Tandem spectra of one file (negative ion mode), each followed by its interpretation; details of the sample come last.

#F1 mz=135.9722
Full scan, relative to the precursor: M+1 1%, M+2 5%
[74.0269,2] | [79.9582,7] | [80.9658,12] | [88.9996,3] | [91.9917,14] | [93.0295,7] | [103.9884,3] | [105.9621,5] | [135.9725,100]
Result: Likely inorganic or metal-containing ion. Estimated probability 0.80. RT 290 s. Collision energy 53.

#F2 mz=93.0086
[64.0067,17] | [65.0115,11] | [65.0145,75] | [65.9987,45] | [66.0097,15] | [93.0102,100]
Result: Losses from the precursor: HCN to 65.9987, CO to 65.0145. No formula scored well. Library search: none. RT 290 s. Collision energy 53.

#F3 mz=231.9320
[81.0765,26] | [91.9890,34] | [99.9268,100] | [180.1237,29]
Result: Likely inorganic or metal-containing ion. This scan alone may not settle the call. Estimated probability 0.78. RT 291 s. Collision energy 53.

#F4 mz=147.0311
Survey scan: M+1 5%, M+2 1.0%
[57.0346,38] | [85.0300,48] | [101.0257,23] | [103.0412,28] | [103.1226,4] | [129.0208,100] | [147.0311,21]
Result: Losses from the precursor: H2O to 129.0208, CO2 to 103.0412, CH2O2 to 101.0257. By mass alone: 85.0300 C4H5O2-, 57.0346 C3H5O-. No formula scored well. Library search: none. RT 293 s. Collision energy 53.

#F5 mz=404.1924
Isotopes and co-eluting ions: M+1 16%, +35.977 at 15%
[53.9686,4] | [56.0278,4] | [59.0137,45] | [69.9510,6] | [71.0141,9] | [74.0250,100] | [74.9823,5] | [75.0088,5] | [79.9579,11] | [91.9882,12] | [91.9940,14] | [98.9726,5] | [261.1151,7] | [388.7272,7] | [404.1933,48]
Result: By mass alone: 75.0088 C2H3O3-, 74.0250 C2H4NO2-, 71.0141 C3H3O2-, 59.0137 C2H3O2-. Possible markers: 74.0250 (glycinate). No formula scored well. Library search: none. RT 293 s. Collision energy 53.

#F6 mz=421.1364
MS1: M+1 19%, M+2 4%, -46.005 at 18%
[85.0242,7] | [91.9931,42] | [212.0838,34] C12H10N3O- | [239.7350,8] | [241.0739,10] C12H9N4O2- | [255.0889,100] C13H11N4O2- | [304.7576,7] | [318.8321,9] | [375.0391,10] | [375.1314,19] C17H19N4O6- (CH2O2 lost) | [418.0508,9]
Result: Tentative composition C18H21N4O8-. This scan alone may not settle the call. Estimated probability 0.90. RT 294 s. Collision energy 53.

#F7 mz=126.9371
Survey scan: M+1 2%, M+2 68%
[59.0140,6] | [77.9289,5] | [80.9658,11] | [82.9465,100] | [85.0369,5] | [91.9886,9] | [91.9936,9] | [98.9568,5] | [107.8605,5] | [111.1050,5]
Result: Losses from the precursor: CO2 to 82.9465. No formula scored well. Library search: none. RT 296 s. Collision energy 53.

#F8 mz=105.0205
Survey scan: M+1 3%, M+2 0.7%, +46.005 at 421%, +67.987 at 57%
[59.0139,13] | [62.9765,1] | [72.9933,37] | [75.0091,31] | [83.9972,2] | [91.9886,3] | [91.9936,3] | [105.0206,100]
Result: Losses from the precursor: CH2O to 75.0091, CH4O to 72.9933. By mass alone: 75.0091 C2H3O3-, 72.9933 C2HO3-, 59.0139 C2H3O2-. No formula scored well. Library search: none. RT 300 s. Collision energy 53.

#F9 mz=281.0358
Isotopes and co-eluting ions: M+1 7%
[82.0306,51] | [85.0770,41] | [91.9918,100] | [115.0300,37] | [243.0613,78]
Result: Tentative composition C9H12ClN2O6-. What was isolated is the M+2 isotope of that ion. Estimated probability 0.90. RT 300 s. Collision energy 53.

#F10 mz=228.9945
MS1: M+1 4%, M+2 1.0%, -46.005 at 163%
[68.9959,100] CF3- | [69.9993,35] | [91.9903,9] | [112.9873,20] | [113.9906,21] | [182.9889,6] C3HF6O2- (CH2O2 lost) | [183.9931,4]
Result: Composition C4H3F6O4-; not identified further. This scan alone may not settle the call. Estimated probability 0.97. RT 300 s. Collision energy 53.

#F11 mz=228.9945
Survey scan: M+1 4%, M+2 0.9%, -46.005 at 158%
[68.9958,100] CF3- | [112.9871,35] | [182.9896,9] C3HF6O2- (CH2O2 lost)
Result: Composition C4H3F6O4-; not identified further. Class: Organooxygen compounds. Estimated probability 0.99. RT 303 s. Collision energy 53.

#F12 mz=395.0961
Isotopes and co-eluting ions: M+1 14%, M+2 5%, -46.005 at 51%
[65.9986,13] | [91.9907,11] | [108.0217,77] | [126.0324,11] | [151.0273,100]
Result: Ranked ion formulas (unconfirmed): C21H17FN2O3P-, score 0.21. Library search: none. RT 303 s. Collision energy 53.

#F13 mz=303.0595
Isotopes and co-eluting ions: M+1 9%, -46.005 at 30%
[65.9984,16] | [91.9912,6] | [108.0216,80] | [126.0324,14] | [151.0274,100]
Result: Possibly a dimer of the ion at 151.0274. Ranked ion formulas (unconfirmed): C7H16N2O9P-, score 0.73. If C7H16N2O9P-: assigned ions: 151.0274 C3H8N2O3P-, 126.0324 C2H9NO3P-, 65.9984 C3NO-. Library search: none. RT 306 s. Collision energy 53.

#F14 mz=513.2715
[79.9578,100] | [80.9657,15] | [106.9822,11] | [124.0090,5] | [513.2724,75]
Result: Likely formula C26H43NO7S ([M-H]-, ion C26H42NO7S-). Class: Steroids and steroid derivatives. What was isolated is the M+1 isotope of that ion. Estimated probability 0.89. RT 309 s. Collision energy 53.

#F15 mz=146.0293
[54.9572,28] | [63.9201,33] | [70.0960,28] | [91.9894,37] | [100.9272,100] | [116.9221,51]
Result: Likely inorganic or metal-containing ion. Estimated probability 0.65. RT 310 s. Collision energy 53.

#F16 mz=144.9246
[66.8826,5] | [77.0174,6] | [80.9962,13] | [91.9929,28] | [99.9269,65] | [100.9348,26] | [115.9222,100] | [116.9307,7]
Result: Likely inorganic or metal-containing ion. Estimated probability 0.80. RT 310 s. Collision energy 53.

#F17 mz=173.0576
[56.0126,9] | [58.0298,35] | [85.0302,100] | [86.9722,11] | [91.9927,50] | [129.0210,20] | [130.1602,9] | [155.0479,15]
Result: By mass alone: 58.0298 C2H4NO-. No formula scored well. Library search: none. The spectrum may be mixed. RT 310 s. Collision energy 53.

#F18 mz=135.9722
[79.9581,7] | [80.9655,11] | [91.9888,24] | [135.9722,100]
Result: Likely inorganic or metal-containing ion. This scan alone may not settle the call. Estimated probability 0.78. RT 313 s. Collision energy 53.

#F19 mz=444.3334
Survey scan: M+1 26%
[91.9914,22] | [104.8824,16] | [218.8884,16] | [255.2335,100] C16H31O2- | [441.0578,17]
Result: Composition C24H46NO6-; not identified further. Estimated probability 0.92. RT 313 s. Collision energy 53.

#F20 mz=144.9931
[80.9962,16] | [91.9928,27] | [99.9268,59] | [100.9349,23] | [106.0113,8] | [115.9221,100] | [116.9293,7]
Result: Likely inorganic or metal-containing ion. Estimated probability 0.80. The spectrum may be mixed. RT 313 s. Collision energy 53.

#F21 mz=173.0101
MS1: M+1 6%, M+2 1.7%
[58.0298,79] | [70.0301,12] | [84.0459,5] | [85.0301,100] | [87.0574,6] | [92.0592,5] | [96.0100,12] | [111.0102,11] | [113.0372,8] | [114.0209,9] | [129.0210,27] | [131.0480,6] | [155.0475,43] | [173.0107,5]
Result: Likely formula C6H6O6 ([M-H]-, ion C6H5O6-). RT 316 s. Collision energy 53.

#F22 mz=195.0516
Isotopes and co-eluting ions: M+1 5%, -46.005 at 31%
[51.0001,14] | [59.0139,100] C2H3O2- | [71.0141,32] C3H3O2- | [114.9000,15]
Result: Tentative composition C6H11O7-. This scan alone may not settle the call. Estimated probability 0.80. RT 323 s. Collision energy 53.

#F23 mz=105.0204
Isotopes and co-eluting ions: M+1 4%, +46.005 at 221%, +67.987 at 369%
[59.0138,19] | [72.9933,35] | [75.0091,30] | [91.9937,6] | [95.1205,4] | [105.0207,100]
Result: Losses from the precursor: CH2O to 75.0091, CH4O to 72.9933. By mass alone: 75.0091 C2H3O3-, 72.9933 C2HO3-, 59.0138 C2H3O2-. No formula scored well. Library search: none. RT 323 s. Collision energy 53.

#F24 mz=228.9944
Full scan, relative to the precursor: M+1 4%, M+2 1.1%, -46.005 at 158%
[68.9958,100] CF3- | [69.9993,27] | [112.9870,17] | [113.9906,16]
Result: Composition C4H3F6O4-; not identified further. This scan alone may not settle the call. Estimated probability 0.97. RT 323 s. Collision energy 53.

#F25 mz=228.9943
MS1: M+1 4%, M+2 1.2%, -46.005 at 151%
[68.9959,100] CF3- | [112.9871,33] | [182.9895,9] C3HF6O2- (CH2O2 lost)
Result: Composition C4H3F6O4-; not identified further. Class: Organooxygen compounds. Estimated probability 0.99. RT 326 s. Collision energy 53.

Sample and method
Instrument: Thermo Q Exactive Orbitrap
Study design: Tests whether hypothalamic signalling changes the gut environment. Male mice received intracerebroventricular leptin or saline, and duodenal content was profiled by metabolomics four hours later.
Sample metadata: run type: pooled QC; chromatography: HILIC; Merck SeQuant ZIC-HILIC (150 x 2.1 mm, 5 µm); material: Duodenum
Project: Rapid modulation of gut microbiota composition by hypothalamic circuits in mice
